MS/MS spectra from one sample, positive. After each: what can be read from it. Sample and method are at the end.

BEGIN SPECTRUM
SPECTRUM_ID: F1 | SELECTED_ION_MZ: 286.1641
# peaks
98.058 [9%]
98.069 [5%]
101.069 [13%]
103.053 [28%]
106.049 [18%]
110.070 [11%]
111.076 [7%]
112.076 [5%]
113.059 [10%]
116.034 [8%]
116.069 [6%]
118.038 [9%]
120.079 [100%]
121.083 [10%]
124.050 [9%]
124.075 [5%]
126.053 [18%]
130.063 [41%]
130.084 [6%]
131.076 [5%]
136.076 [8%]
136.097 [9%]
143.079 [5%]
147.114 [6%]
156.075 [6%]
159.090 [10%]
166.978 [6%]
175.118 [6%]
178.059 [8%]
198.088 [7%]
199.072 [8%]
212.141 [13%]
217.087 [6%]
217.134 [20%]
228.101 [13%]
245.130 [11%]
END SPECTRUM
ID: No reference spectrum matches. Candidate ion formulas, none certain: C15H20N5O+ 0.15. By mass alone: 116.069 C5H10NO2+, 101.069 C4H9N2O+. Retention 3.4 min.

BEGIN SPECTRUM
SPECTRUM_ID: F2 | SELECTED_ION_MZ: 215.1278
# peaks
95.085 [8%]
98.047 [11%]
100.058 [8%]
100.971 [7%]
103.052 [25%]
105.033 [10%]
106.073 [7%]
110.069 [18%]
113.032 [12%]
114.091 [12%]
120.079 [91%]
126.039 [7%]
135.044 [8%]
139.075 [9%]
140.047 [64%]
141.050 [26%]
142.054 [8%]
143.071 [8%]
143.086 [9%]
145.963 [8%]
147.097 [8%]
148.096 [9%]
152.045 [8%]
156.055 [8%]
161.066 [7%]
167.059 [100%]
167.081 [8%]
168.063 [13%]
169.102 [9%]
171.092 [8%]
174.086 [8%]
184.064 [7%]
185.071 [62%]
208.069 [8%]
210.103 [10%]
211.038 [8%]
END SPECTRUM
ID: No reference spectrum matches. Formula: undetermined. Retention 3.7 min.

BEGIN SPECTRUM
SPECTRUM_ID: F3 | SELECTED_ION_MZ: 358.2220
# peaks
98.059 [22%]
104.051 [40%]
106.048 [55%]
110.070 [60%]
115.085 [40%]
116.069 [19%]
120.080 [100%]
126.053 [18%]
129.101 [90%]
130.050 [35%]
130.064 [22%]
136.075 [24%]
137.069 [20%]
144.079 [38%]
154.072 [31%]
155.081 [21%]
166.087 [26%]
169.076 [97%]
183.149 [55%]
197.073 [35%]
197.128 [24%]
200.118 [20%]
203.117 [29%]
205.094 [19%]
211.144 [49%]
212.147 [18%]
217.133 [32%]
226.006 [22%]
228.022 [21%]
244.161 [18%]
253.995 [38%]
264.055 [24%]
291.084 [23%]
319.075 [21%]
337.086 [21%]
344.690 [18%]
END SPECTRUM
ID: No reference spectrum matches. Formula: undetermined. By mass alone: 116.069 C5H10NO2+, 115.085 C5H11N2O+, 106.048 C3H8NO3+. Retention 4.0 min.

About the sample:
Sample origin: Photorhabdus
Instrument: impact
Preparation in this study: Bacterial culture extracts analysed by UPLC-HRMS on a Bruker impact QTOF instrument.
Study: Xenorhabdus Photorhabdus GoetheUni
